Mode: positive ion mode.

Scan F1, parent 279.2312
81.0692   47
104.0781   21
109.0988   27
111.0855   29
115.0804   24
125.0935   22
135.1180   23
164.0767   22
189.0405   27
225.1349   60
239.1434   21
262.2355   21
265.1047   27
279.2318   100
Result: Tentative composition C18H31O2+. Some main peaks are unassigned, so the spectrum may be mixed. tR 367 s.

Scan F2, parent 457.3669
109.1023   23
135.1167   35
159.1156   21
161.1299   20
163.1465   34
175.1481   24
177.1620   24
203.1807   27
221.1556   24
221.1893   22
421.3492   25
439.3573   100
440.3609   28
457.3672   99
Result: Composition C30H49O3+; not identified further. This scan alone may not settle the call. tR 362 s.

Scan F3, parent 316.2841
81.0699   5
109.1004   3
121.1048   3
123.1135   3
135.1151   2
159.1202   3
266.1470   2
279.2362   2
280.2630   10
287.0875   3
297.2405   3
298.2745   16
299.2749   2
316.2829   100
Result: Tentative composition C18H38NO3+. tR 370 s.

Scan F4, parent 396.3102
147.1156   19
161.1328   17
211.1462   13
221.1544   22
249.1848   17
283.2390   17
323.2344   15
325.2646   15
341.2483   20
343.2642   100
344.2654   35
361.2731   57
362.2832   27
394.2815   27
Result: Tentative composition C23H42NO4+. tR 372 s.

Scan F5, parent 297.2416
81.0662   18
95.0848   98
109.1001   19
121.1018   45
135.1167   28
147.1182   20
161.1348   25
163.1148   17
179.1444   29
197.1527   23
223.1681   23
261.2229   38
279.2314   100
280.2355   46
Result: Losses from the precursor: H2O to 279.2314. Small ions: 135.1167 C10H15+, 109.1001 C8H13+, 95.0848 C7H11+. tR 365 s.

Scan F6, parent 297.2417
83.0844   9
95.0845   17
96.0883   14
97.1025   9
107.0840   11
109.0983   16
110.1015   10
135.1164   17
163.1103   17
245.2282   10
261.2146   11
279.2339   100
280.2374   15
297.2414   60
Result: Composition C18H33O3+; not identified further. tR 364 s.

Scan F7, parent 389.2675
115.0857   14
147.1155   21 <C11H15+>
182.8038   9
199.1514   16
213.1658   10
307.2424   10
309.2211   9 <C22H29O+ loss of C2H8O3>
325.2507   47 <C23H33O+ loss of CH2O2 + H2O>
335.2371   14
353.2450   11 <C24H33O2+ loss of 2 H2O>
371.2571   100 <C24H35O3+ loss of H2O>
372.2592   12
374.2730   9
389.2719   22
Result: C24H37O4+; most likely C24H36O4 as [M+H]+. No structure assigned. Confidence 0.77. tR 380 s.
Ranked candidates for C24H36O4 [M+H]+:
3,12-Diketocholanic acid, CC(CCC(=O)O)C1CCC2C3CCC4CC(=O)CCC4(C)C3CC(=O)C12C 0.25
9(11),(5beta)-Cholenic acid-3alpha-ol-12-one, CC(CCC(=O)O)C1CCC2C3CCC4CC(O)CCC4(C)C3=CC(=O)C12C 0.14
7,12-Dioxo-5beta-cholan-24-oic acid, CC(CCC(=O)O)C1CCC2C3C(=O)CC4CCCCC4(C)C3CC(=O)C12C 0.07
3alpha-Hydroxy-12-oxo-5beta-chol-8(14)-en-24-oic Acid, CC(CCC(=O)O)C1CCC2=C3CCC4CC(O)CCC4(C)C3CC(=O)C21C 0.07
3alpha-Hydroxy-12-oxo-5beta-chol-8-en-24-oic Acid, CC(CCC(=O)O)C1CCC2C3=C(CC(=O)C21C)C1(C)CCC(O)CC1CC3 0.06
not listed 0.41

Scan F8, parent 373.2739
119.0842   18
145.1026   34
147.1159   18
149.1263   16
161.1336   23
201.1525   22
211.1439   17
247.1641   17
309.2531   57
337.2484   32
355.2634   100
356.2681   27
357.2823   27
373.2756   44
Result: Tentative composition C24H37O3+. tR 375 s.

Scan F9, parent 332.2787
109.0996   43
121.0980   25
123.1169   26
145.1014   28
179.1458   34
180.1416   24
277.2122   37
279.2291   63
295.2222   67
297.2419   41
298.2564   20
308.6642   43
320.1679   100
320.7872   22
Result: Tentative composition C18H38NO4+. Some main peaks are unassigned, so the spectrum may be mixed. tR 367 s.

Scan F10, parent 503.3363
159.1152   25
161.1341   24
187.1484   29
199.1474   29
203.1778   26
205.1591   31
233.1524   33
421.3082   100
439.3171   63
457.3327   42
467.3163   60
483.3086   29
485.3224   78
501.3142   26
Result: Composition C30H47O6+; not identified further. tR 363 s.

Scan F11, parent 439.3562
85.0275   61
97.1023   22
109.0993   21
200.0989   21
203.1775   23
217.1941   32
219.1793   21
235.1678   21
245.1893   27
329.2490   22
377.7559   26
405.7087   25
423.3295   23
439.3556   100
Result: Composition C30H47O2+; not identified further. Some main peaks are unassigned, so the spectrum may be mixed. tR 363 s.

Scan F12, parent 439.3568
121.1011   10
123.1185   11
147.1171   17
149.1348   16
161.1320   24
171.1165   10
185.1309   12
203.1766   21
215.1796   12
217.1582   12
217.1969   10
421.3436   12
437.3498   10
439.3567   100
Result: Composition C30H47O2+; not identified further. tR 361 s.

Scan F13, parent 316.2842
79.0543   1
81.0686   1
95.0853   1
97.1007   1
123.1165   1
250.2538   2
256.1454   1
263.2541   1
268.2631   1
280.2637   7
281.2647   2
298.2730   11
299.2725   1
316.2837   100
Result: Composition C18H38NO3+; not identified further. This scan alone may not settle the call. tR 377 s.

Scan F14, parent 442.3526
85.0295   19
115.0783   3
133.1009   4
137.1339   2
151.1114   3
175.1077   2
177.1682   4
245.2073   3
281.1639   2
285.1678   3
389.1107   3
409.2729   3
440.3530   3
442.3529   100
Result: Tentative composition C25H48NO5+. This scan alone may not settle the call. tR 364 s.

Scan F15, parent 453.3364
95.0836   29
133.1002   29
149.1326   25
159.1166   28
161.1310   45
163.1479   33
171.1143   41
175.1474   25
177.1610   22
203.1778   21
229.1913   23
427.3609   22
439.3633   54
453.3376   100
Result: Small ions: 163.1479 C12H19+, 159.1166 C12H15+, 133.1002 C10H13+. tR 363 s.

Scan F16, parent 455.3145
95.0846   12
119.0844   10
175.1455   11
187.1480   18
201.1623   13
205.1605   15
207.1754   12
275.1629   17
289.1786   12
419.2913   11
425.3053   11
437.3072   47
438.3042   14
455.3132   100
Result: Composition C29H43O4+; not identified further. tR 369 s.

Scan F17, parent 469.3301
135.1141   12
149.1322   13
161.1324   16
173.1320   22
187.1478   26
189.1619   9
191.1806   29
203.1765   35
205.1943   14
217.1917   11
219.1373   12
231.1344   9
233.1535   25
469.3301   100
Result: Composition C30H45O4+; not identified further. tR 373 s.

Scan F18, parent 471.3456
109.1010   12 <C8H13+>
149.1306   13
163.1450   10
177.1624   17 <C13H21+>
189.1634   9 <C14H21+>
217.1955   10
233.1531   10 <C15H21O2+>
263.1646   10
425.3464   9
435.3248   16 <C30H43O2+ loss of 2 H2O>
453.3360   73 <C30H45O3+ loss of H2O>
454.3401   15
455.3139   10 <C29H43O4+ loss of CH4>
471.3456   100 <C30H47O4+ (precursor)>
Result: C30H47O4+; most likely C30H46O4 as [M+H]+. No structure assigned. Confidence 0.88. tR 363 s.

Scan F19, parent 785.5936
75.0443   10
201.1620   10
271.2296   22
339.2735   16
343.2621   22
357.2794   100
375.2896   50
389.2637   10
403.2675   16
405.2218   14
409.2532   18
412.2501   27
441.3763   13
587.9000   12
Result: Tentative composition C48H81O8+. This scan alone may not settle the call. tR 370 s.

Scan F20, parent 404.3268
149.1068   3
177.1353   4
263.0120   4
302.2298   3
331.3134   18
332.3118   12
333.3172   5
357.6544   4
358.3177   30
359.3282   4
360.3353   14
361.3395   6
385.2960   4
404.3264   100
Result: Losses from the precursor: CO2 to 360.3353. Small ions: 149.1068 C9H13N2+. tR 384 s.

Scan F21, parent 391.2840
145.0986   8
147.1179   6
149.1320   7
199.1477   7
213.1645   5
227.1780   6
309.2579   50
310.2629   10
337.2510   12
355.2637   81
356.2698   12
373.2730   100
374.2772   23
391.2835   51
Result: Composition C24H39O4+; not identified further. This scan alone may not settle the call. tR 376 s.

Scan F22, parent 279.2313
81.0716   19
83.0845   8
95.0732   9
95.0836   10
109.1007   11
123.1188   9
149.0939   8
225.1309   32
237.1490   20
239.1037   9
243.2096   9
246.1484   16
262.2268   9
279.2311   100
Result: Composition C18H31O2+; not identified further. tR 366 s.

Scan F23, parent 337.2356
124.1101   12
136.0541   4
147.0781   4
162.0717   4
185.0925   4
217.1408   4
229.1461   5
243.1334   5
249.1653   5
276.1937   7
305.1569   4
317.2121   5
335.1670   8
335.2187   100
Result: Tentative composition C20H33O4+. tR 368 s.

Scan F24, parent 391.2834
145.1004   21 <C11H13+>
147.1168   7 <C11H15+>
149.1310   6 <C11H17+>
199.1478   8 <C15H19+>
215.1782   11 <C16H23+>
309.2567   57 <C23H33+ loss of CH6O4>
310.2609   10
319.2432   6
337.2513   15 <C24H33O+ loss of 3 H2O>
355.2631   65
356.2664   16
373.2721   100 <C24H37O3+ loss of H2O>
374.2783   18
391.2826   37 <C24H39O4+ (precursor)>
Result: Likely 12-Ketolithocholic acid, CC(CCC(=O)O)C1CCC2C3CCC4CC(O)CCC4(C)C3CC(=O)C12C or a close isomer (C24H38O4, [M+H]+). Likely class: Steroids and steroid derivatives. Confidence 0.85. tR 373 s.
Ranked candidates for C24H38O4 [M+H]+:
12-Ketolithocholic acid, CC(CCC(=O)O)C1CCC2C3CCC4CC(O)CCC4(C)C3CC(=O)C12C 0.34
CC(CCC(=O)O)C1CCC2C3CCC4CCCCC4(C)C3C(=O)C(O)C12C 0.07
3beta-Hydroxy-11-oxo-5beta-cholan-24-oic Acid, CC(CCC(=O)O)C1CCC2C3CCC4CC(O)CCC4(C)C3C(=O)CC12C 0.04
3a,7k-chenodeoxy-cholic-acid, CC(CCC(=O)O)C1CCC2C3C(=O)CC4CC(O)CCC4(C)C3CCC12C 0.04
7beta-Hydroxy-12-oxo-5beta-cholan-24-oic Acid, CC(CCC(=O)O)C1CCC2C3C(O)CC4CCCCC4(C)C3CC(=O)C12C 0.04
not listed 0.47

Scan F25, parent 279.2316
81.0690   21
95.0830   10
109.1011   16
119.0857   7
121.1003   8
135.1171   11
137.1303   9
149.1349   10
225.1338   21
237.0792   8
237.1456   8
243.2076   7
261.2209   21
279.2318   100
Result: Composition C18H31O2+; not identified further. tR 365 s.

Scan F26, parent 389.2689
115.0865   9
145.1018   11
147.1175   10
211.1487   12
213.1630   12 <C16H21+>
307.2398   13 <C23H31+ loss of CH6O4>
325.2587   18
353.2445   15 <C24H33O2+ loss of 2 H2O>
369.3136   14
371.2579   100 <C24H35O3+ loss of H2O>
372.2623   14
373.2711   9
387.3209   12
389.2649   15 <C24H37O4+ (precursor)>
Result: C24H37O4+; most likely C24H36O4 as [M+H]+. No structure assigned. This scan alone may not settle the call. Confidence 0.72. tR 379 s.
Ranked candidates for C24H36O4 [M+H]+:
3,12-Diketocholanic acid, CC(CCC(=O)O)C1CCC2C3CCC4CC(=O)CCC4(C)C3CC(=O)C12C 0.22
9(11),(5beta)-Cholenic acid-3alpha-ol-12-one, CC(CCC(=O)O)C1CCC2C3CCC4CC(O)CCC4(C)C3=CC(=O)C12C 0.12
7,12-Dioxo-5beta-cholan-24-oic acid, CC(CCC(=O)O)C1CCC2C3C(=O)CC4CCCCC4(C)C3CC(=O)C12C 0.07
3alpha-Hydroxy-12-oxo-5beta-chol-8(14)-en-24-oic Acid, CC(CCC(=O)O)C1CCC2=C3CCC4CC(O)CCC4(C)C3CC(=O)C21C 0.06
3alpha-Hydroxy-12-oxo-5beta-chol-8-en-24-oic Acid, CC(CCC(=O)O)C1CCC2C3=C(CC(=O)C21C)C1(C)CCC(O)CC1CC3 0.05
not listed 0.48

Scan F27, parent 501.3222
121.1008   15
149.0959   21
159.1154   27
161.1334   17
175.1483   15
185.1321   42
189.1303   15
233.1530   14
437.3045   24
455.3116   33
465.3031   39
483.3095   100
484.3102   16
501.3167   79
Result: Losses from the precursor: H2O to 483.3095, CH2O2 + H2O to 437.3045. Small ions: 149.0959 C10H13O+, 121.1008 C9H13+. tR 367 s.

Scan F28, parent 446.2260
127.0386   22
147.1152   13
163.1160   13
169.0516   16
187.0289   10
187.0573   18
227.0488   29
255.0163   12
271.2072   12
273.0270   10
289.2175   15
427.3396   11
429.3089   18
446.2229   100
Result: Small ions: 127.0386 C6H7O3+. tR 382 s.

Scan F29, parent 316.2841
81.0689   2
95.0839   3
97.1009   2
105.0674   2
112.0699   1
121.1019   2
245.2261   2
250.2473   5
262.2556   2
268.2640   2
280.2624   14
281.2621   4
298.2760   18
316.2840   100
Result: C18H38NO3+; most likely C18H37NO3 as [M+H]+. No structure assigned. tR 376 s.

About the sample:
Source: Mus musculus
Instrument: maXis
Health: autism spectrum disorder model
Study: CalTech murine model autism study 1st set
